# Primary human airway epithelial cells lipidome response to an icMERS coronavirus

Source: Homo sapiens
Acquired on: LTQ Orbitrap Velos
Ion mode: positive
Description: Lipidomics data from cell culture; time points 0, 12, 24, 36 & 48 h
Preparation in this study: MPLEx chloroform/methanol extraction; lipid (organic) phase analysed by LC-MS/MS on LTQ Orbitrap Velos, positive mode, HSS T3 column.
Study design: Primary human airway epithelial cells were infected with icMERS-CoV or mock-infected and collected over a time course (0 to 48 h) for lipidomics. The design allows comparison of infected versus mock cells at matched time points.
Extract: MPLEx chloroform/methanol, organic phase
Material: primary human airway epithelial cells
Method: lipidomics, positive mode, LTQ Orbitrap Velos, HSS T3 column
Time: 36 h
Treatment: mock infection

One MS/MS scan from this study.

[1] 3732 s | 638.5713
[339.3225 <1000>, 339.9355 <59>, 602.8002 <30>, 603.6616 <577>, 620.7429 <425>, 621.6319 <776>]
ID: Ion formula C39H76NO5+; adduct and structure open. A better scan would help confirm this. Some main peaks are unassigned, so the spectrum may be mixed.
